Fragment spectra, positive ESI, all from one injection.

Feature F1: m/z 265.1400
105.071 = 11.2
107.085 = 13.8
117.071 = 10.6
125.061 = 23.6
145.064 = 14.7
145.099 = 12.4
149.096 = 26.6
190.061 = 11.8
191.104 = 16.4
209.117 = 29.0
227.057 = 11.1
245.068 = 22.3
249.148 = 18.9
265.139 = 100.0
C13H22NaO4+; most likely C13H22O4 as [M+Na]+. No structure assigned. tR 3.5 min.
Fragment ions: 105.071 C8H9+; 107.085 C8H11+; 117.071 C9H9+; 125.061 C7H9O2+; 145.064 C10H9O+; 149.096 C10H13O+; 191.104 C10H16NaO2+ (loss of C3H6O2); 265.139 C13H22NaO4+ precursor

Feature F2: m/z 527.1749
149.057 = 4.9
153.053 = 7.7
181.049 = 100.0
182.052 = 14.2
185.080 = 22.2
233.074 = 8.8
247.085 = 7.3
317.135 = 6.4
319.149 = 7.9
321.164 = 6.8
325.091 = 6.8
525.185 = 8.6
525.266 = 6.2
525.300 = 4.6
[M+H]+ of C24H30O13; a weak lead is COc1cc(C(=O)OCC2OC(Oc3cc(OC)c(OC)c(OC)c3)C(O)C(O)C2O)cc(OC)c1O or something close to it. Likely class: Tannins. tR 3.8 min.
Fragment ions: 153.053 C8H9O3+; 181.049 C9H9O4+; 185.080 C9H13O4+; 317.135 C18H21O5+; 325.091 C15H17O8+
Candidates for C24H30O13 [M+H]+, with the chance of each: COc1cc(C(=O)OCC2OC(Oc3cc(OC)c(OC)c(OC)c3)C(O)C(O)C2O)cc(OC)c1O (0.17); COc1cc(OC)c(OC2OC(COC(=O)c3cc(OC)c(O)c(OC)c3)C(O)C(O)C2O)c(OC)c1 (in silico) (0.03); COc1cc(C(=O)OCC2OC(Oc3c(OC)cc(CO)cc3OC)C(O)C(O)C2O)cc(OC)c1O (in silico) (0.03); something else (0.77)

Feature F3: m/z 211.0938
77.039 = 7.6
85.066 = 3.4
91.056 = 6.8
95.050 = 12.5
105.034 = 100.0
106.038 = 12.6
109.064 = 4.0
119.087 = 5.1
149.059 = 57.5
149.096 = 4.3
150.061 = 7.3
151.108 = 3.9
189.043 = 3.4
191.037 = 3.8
[M+Na]+ of C9H16O4; best candidate, uncertain: Azelaic acid, O=C(O)CCCCCCCC(=O)O. Another ion of the same compound would help confirm this. tR 3.5 min.
Fragment ions: 77.039 C6H5+; 91.056 C7H7+; 95.050 C6H7O+; 105.034 C7H5O+

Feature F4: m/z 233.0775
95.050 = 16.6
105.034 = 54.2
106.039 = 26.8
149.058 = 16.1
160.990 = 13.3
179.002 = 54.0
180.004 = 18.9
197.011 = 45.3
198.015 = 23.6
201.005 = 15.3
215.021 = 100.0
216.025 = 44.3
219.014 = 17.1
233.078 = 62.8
The ion is C11H14NaO4+. Another ion of the same compound would help confirm this. Much of the strong signal is not assigned to this ion. tR 3.7 min.

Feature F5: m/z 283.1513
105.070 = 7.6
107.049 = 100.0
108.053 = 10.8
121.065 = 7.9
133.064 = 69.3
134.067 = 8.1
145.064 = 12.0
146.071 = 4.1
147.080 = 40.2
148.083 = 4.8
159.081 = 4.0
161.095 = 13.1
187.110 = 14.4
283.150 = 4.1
Best ion formula, uncertain: C15H23O5+. This scan alone may not settle the call. tR 3.6 min.
Fragment ions: 105.070 C8H9+; 107.049 C7H7O+; 121.065 C8H9O+; 133.064 C9H9O+; 145.064 C10H9O+; 147.080 C10H11O+; 161.095 C11H13O+; 187.110 C13H15O+ (loss of C2H8O4)

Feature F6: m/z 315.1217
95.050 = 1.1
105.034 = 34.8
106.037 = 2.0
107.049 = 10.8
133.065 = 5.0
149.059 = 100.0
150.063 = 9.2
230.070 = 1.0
[M+H]+ of C18H18O5, probably Diethylene glycol dibenzoate, O=C(OCCOCCOC(=O)c1ccccc1)c1ccccc1. This scan alone may not settle the call. tR 3.7 min.
Fragment ions: 105.034 C7H5O+ benzoyl; 107.049 C7H7O+; 133.065 C9H9O+; 149.059 C9H9O2+
Candidates for C18H18O5 [M+H]+, with the chance of each: Diethylene glycol dibenzoate, O=C(OCCOCCOC(=O)c1ccccc1)c1ccccc1 (0.79); something else (0.21)

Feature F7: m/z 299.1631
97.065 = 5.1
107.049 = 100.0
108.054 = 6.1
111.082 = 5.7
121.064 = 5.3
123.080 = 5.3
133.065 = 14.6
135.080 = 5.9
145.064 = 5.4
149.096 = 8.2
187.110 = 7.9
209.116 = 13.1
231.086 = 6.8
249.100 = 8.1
The ion is C19H23O3+. This scan alone may not settle the call. tR 3.6 min.
Fragment ions: 97.065 C6H9O+; 107.049 C7H7O+; 111.082 C7H11O+; 121.064 C8H9O+; 123.080 C8H11O+; 133.065 C9H9O+; 135.080 C9H11O+; 145.064 C10H9O+; 149.096 C10H13O+; 187.110 C13H15O+; 209.116 C12H17O3+ (loss of C7H6)

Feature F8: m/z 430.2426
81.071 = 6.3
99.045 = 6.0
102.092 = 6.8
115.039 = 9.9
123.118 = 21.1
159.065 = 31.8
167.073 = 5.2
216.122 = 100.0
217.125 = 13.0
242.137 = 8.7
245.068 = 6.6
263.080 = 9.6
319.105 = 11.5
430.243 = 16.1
[M+H]+ of C21H35NO8, probably COC(=O)CCC(=O)OCCN1C(C)(C)CC(OC(=O)CCC(=O)OC)CC1(C)C. tR 3.4 min.
Fragment ions: 81.071 C6H9+; 99.045 C5H7O2+; 102.092 C5H12NO+; 115.039 C5H7O3+; 123.118 C9H15+; 159.065 C7H11O4+; 216.122 C10H18NO4+; 242.137 C12H20NO4+; 430.243 C21H36NO8+ precursor
Candidates for C21H35NO8 [M+H]+, with the chance of each: COC(=O)CCC(=O)OCCN1C(C)(C)CC(OC(=O)CCC(=O)OC)CC1(C)C (0.76); something else (0.24)

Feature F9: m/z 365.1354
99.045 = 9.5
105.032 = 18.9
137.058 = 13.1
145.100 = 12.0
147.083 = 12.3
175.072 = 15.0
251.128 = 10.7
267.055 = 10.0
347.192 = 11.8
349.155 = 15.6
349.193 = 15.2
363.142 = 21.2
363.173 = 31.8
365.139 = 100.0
Best ion formula, uncertain: C20H22NaO5+. This scan alone may not settle the call. tR 3.6 min.

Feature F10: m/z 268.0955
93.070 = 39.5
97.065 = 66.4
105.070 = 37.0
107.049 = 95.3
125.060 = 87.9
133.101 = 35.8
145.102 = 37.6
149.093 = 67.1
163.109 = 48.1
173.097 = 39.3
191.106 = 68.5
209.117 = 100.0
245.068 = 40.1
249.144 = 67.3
Low-mass fragments fit 93.070 C7H9+. tR 3.6 min.

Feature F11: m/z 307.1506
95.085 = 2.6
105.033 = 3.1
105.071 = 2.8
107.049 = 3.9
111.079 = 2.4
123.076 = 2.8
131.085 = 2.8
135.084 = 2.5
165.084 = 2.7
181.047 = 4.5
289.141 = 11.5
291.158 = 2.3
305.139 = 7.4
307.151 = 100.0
C15H24NaO5+; most likely C15H24O5 as [M+Na]+. No structure assigned. This scan alone may not settle the call. tR 3.6 min.
Fragment ions: 95.085 C7H11+; 105.033 C7H5O+; 105.071 C8H9+; 107.049 C7H7O+; 123.076 C6H12NaO+; 131.085 C10H11+; 181.047 C7H10NaO4+; 289.141 C15H22NaO4+ (loss of H2O); 307.151 C15H24NaO5+ precursor

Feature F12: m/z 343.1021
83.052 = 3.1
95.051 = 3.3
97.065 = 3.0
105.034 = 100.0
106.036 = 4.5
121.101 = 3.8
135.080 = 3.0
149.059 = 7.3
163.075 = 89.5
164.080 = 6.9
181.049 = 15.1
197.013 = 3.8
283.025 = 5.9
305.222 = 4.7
[M+H-H2O]+ of C15H20O10; a weak lead is COc1cc(C(=O)OCC2OC(O)C(O)C(O)C2O)cc(OC)c1O or something close to it. This scan alone may not settle the call. tR 3.8 min.
Fragment ions: 105.034 C7H5O+; 149.059 C9H9O2+; 163.075 C10H11O2+; 181.049 C9H9O4+
Candidates for C15H20O10 [M+H-H2O]+, with the chance of each: COc1cc(C(=O)OCC2OC(O)C(O)C(O)C2O)cc(OC)c1O (0.24); Benzoic acid + 1O, 2MeO, O-Hex, COc1cc(C(=O)OC2OC(CO)C(O)C(O)C2O)cc(OC)c1O (0.07); COc1cc(C(=O)OC2C(O)OC(CO)C(O)C2O)cc(OC)c1O (0.04); COc1cc(C(=O)OC2C(O)C(O)OC(CO)C2O)cc(OC)c1O (in silico) (0.03); something else (0.62)

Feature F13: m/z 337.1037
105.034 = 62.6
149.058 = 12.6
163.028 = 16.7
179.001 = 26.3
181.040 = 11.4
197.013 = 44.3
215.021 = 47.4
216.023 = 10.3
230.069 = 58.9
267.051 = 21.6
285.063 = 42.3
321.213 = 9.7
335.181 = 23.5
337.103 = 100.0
Best ion formula, uncertain: C18H18NaO5+. Possibly formed in the source. tR 3.8 min.

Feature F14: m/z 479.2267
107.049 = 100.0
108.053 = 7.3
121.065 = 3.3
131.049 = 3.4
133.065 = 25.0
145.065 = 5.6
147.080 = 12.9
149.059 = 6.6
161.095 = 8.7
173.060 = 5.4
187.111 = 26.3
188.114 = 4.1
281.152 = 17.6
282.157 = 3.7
[M+H]+ of C25H34O9; a weak lead is OCC1OC(OC(CCc2ccc(O)cc2)CC(O)CCc2ccc(O)cc2)C(O)C(O)C1O or something close to it. tR 3.6 min.
Fragment ions: 107.049 C7H7O+; 133.065 C9H9O+; 145.065 C10H9O+; 147.080 C10H11O+; 149.059 C9H9O2+; 161.095 C11H13O+; 173.060 C11H9O2+; 187.111 C13H15O+; 281.152 C19H21O2+
Candidates for C25H34O9 [M+H]+, with the chance of each: OCC1OC(OC(CCc2ccc(O)cc2)CC(O)CCc2ccc(O)cc2)C(O)C(O)C1O (0.60); OCC1OC(OC(CCCCc2ccc(O)c(O)c2)CCc2ccc(O)cc2)C(O)C(O)C1O (0.05); something else (0.35)

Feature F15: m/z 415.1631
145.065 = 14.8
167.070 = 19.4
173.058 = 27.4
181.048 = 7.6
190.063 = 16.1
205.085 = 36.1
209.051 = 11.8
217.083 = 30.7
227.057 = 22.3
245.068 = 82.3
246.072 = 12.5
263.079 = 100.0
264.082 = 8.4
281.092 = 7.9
Likely metal adduct ion. tR 3.6 min.

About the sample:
Source: Homo sapiens
Instrument: maXis
Preparation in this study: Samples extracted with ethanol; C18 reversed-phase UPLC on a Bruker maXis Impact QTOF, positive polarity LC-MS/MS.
Material: oral cavity swab
Method: C18 RP-UPLC maXis Impact positive mode
Clinical group: healthy late preterm infant
MassIVE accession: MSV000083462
